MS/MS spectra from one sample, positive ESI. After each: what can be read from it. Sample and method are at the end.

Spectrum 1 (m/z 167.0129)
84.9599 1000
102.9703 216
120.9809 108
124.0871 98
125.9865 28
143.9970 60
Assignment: Reads as inorganic or metal-containing ion. RT = 4.0 min

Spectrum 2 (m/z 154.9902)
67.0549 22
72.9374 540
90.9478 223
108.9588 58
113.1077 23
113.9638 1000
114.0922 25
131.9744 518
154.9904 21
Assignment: Reads as inorganic or metal-containing ion. RT = 4.0 min

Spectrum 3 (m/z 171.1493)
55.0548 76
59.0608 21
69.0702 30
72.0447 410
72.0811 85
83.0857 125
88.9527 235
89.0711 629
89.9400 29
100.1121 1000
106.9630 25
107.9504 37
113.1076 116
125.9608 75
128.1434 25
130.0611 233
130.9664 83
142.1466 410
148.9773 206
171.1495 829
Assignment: Likely formula C9H18N2O ([M+H]+, ion C9H19N2O+). RT = 4.1 min.
Fragment ions: 171.1495 = precursor; 113.1076 = C6H13N2+ (loss of C3H6O); 100.1121 = C6H14N+ (loss of C3H5NO); 89.0711 = C3H9N2O+ (loss of C6H10); 83.0857 = C6H11+ (loss of C3H8N2O); 72.0811 = C4H10N+ (loss of C5H9NO); 72.0447 = C3H6NO+ (loss of C6H13N); 55.0548 = C4H7+
Possible structures for C9H18N2O [M+H]+ (probability): 3-Cyclohexyl-1,1-dimethylurea, CN(C)C(=O)NC1CCCCC1 0.33; 1-Cyclohexyl-3-ethylurea, CCNC(=O)NC1CCCCC1 0.04; something else 0.63

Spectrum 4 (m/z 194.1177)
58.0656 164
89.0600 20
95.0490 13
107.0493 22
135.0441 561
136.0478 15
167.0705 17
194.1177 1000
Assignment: Likely formula C11H16NO2 ([M]+, ion C11H16NO2+). RT = 4.1 min.
Fragment ions: 194.1177 = precursor; 135.0441 = C8H7O2+ (loss of C3H9N); 58.0656 = C3H8N+
Possible structures for C11H16NO2 [M]+ (probability): (4-carboxyphenyl)methyl-trimethylazanium, C[N+](C)(C)Cc1ccc(C(=O)O)cc1 0.57; (3-carboxyphenyl)methyl-trimethylazanium, C[N+](C)(C)Cc1cccc(C(=O)O)c1 0.06; something else 0.37

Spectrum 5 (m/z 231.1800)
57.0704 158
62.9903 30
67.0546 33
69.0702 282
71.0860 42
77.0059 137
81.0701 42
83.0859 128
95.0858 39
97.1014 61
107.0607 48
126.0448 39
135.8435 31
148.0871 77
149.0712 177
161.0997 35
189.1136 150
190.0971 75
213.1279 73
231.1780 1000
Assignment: Low-mass fragments fit 83.0859 C6H11+, 71.0860 C5H11+, 69.0702 C5H9+, 57.0704 C4H9+. RT = 4.1 min

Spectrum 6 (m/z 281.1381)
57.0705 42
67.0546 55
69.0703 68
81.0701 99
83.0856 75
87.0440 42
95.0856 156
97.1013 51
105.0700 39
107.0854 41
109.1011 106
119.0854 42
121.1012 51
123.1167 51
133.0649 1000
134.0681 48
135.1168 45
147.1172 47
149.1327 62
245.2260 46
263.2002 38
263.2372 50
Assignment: Likely formula C15H20O5 ([M+H]+, ion C15H21O5+). RT = 4.1 min.
Fragment ions: 149.1327 = C11H17+; 147.1172 = C11H15+; 135.1168 = C10H15+; 133.0649 = C9H9O+; 123.1167 = C9H15+; 121.1012 = C9H13+; 119.0854 = C9H11+; 109.1011 = C8H13+; 107.0854 = C8H11+; 97.1013 = C7H13+; 95.0856 = C7H11+; 87.0440 = C4H7O2+; 83.0856 = C6H11+; 81.0701 = C6H9+; 69.0703 = C5H9+; 67.0546 = C5H7+; 57.0705 = C4H9+

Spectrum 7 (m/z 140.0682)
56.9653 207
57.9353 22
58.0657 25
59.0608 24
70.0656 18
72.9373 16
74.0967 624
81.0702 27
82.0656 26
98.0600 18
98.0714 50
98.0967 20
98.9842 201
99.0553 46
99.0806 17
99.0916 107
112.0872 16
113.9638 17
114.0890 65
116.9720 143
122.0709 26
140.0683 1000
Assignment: Low-mass fragments fit 99.0553 C4H7N2O+. RT = 4.2 min

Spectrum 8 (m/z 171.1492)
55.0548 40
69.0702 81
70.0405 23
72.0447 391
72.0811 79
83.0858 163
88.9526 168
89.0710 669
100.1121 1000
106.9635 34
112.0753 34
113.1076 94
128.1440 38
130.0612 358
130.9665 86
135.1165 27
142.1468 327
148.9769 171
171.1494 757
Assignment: Likely formula C9H18N2O ([M+H]+, ion C9H19N2O+). RT = 4.3 min.
Fragment ions: 171.1494 = precursor; 113.1076 = C6H13N2+ (loss of C3H6O); 100.1121 = C6H14N+ (loss of C3H5NO); 89.0710 = C3H9N2O+ (loss of C6H10); 83.0858 = C6H11+ (loss of C3H8N2O); 72.0811 = C4H10N+ (loss of C5H9NO); 72.0447 = C3H6NO+ (loss of C6H13N); 69.0702 = C5H9+; 55.0548 = C4H7+

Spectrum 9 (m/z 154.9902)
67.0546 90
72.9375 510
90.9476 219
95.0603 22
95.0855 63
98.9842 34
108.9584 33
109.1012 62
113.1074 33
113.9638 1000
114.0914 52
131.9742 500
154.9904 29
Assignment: Reads as inorganic or metal-containing ion. RT = 4.3 min

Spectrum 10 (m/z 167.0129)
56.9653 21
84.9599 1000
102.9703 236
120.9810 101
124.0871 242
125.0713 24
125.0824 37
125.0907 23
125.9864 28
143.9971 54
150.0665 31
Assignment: Reads as calcium adduct ion (CaC5H7N2O2+). RT = 4.3 min

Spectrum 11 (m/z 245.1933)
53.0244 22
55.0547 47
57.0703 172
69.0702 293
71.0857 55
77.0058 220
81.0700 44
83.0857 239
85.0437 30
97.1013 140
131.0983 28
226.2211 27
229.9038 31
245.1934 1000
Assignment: Best ion formula, uncertain: C14H29OS+. RT = 4.3 min.
Fragment ions: 245.1934 = precursor; 97.1013 = C7H13+; 83.0857 = C6H11+; 81.0700 = C6H9+; 77.0058 = C2H5OS+; 71.0857 = C5H11+; 69.0702 = C5H9+; 57.0703 = C4H9+; 55.0547 = C4H7+

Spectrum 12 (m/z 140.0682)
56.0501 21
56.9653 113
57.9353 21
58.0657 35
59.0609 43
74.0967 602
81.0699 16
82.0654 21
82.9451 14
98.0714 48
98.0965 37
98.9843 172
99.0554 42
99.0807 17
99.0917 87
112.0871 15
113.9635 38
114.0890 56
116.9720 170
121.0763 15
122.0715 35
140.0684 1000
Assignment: Low-mass fragments fit 99.0554 C4H7N2O+, 58.0657 C3H8N+. RT = 4.4 min

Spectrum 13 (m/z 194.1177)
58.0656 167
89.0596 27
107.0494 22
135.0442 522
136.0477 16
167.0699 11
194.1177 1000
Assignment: Likely formula C11H16NO2 ([M]+, ion C11H16NO2+). RT = 4.4 min.
Fragment ions: 194.1177 = precursor; 135.0442 = C8H7O2+ (loss of C3H9N); 107.0494 = C7H7O+ (loss of C4H9NO); 58.0656 = C3H8N+
Possible structures for C11H16NO2 [M]+ (probability): (4-carboxyphenyl)methyl-trimethylazanium, C[N+](C)(C)Cc1ccc(C(=O)O)cc1 0.57; (3-carboxyphenyl)methyl-trimethylazanium, C[N+](C)(C)Cc1cccc(C(=O)O)c1 0.06; something else 0.37

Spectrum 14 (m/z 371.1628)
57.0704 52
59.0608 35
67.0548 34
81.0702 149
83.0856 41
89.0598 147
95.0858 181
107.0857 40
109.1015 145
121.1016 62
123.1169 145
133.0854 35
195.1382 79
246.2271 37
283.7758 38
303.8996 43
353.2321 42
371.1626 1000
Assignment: Tentative formulas, best first: C20H23N2O5+, score 0.09. Low-mass fragments fit 123.1169 C9H15+, 121.1016 C9H13+, 109.1015 C8H13+, 107.0857 C8H11+, 95.0858 C7H11+, 89.0598 C4H9O2+, 83.0856 C6H11+, 81.0702 C6H9+, 67.0548 C5H7+, 59.0608 C2H7N2+, 57.0704 C4H9+. RT = 4.5 min

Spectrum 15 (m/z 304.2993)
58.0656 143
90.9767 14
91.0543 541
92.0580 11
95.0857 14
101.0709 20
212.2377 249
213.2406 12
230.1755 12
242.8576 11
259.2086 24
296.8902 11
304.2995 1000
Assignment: Tentatively Benzododecinium, CCCCCCCCCCCC[N+](C)(C)Cc1ccccc1 or a related isomer (C21H38N, [M]+). Likely class: Benzene and substituted derivatives. RT = 4.5 min.
Fragment ions: 304.2995 = precursor; 212.2377 = C14H30N+ (loss of C7H8); 91.0543 = C7H7+; 58.0656 = C3H8N+
Possible structures for C21H38N [M]+ (probability): Benzododecinium, CCCCCCCCCCCC[N+](C)(C)Cc1ccccc1 0.69; something else 0.31

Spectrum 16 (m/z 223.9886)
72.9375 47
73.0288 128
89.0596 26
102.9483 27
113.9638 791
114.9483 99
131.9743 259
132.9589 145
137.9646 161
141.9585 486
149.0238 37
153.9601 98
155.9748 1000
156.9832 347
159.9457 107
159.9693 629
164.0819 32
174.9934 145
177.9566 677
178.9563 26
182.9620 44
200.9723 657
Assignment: Reads as inorganic or metal-containing ion. RT = 4.6 min

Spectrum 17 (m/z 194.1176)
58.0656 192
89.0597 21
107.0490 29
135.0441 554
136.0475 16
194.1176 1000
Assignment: Likely formula C11H16NO2 ([M]+, ion C11H16NO2+). RT = 4.6 min.
Fragment ions: 194.1176 = precursor; 135.0441 = C8H7O2+ (loss of C3H9N); 107.0490 = C7H7O+ (loss of C4H9NO); 58.0656 = C3H8N+
Possible structures for C11H16NO2 [M]+ (probability): (4-carboxyphenyl)methyl-trimethylazanium, C[N+](C)(C)Cc1ccc(C(=O)O)cc1 0.57; (3-carboxyphenyl)methyl-trimethylazanium, C[N+](C)(C)Cc1cccc(C(=O)O)c1 0.06; something else 0.37

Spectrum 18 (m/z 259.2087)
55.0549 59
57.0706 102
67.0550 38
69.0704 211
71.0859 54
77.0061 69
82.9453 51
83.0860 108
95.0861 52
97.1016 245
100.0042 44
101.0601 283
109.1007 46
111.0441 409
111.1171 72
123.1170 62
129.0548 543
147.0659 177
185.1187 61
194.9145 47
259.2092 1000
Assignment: Low-mass fragments fit 111.1171 C8H15+, 97.1016 C7H13+, 83.0860 C6H11+, 71.0859 C5H11+, 69.0704 C5H9+, 57.0706 C4H9+, 55.0549 C4H7+. RT = 4.6 min

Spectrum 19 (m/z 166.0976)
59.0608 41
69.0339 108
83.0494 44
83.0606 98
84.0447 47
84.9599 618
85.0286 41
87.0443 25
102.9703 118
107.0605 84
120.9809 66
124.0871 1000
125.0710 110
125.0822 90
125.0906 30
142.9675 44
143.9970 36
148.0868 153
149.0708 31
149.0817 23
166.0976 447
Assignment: Likely formula C8H11N3O ([M+H]+, ion C8H12N3O+). RT = 4.7 min.
Fragment ions: 166.0976 = precursor; 148.0868 = C8H10N3+ (loss of H2O); 125.0710 = C6H9N2O+ (loss of C2H3N); 124.0871 = C6H10N3+ (loss of C2H2O); 107.0605 = C6H7N2+ (loss of C2H5NO); 84.0447 = C4H6NO+ (loss of C4H6N2); 83.0606 = C4H7N2+ (loss of C4H5NO); 83.0494 = C5H7O+ (loss of C3H5N3); 69.0339 = C4H5O+ (loss of C4H7N3); 59.0608 = C2H7N2+

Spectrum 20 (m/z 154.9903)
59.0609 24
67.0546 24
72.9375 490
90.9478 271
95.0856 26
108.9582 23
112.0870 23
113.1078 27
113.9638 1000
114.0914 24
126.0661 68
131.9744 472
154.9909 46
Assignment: Reads as inorganic or metal-containing ion. RT = 4.7 min

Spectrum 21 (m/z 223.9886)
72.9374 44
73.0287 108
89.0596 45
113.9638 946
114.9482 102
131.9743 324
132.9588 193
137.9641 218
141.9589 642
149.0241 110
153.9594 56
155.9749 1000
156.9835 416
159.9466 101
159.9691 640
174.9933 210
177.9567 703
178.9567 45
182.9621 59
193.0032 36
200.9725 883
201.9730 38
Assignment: Reads as inorganic or metal-containing ion. RT = 4.8 min

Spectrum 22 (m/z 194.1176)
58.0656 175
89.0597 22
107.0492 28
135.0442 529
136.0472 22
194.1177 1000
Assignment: Likely formula C11H16NO2 ([M]+, ion C11H16NO2+). RT = 4.8 min.
Fragment ions: 194.1177 = precursor; 135.0442 = C8H7O2+ (loss of C3H9N); 107.0492 = C7H7O+ (loss of C4H9NO); 58.0656 = C3H8N+
Possible structures for C11H16NO2 [M]+ (probability): (4-carboxyphenyl)methyl-trimethylazanium, C[N+](C)(C)Cc1ccc(C(=O)O)cc1 0.57; (3-carboxyphenyl)methyl-trimethylazanium, C[N+](C)(C)Cc1cccc(C(=O)O)c1 0.06; something else 0.37

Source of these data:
Source given for the study: environmental samples
Instrument: Q Exactive
Preparation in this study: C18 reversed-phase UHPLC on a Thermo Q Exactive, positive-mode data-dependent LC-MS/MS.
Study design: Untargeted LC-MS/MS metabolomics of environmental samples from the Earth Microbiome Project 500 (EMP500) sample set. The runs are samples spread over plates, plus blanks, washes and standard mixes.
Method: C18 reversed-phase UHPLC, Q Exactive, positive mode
Title: EMP 500 Metabolomics
MassIVE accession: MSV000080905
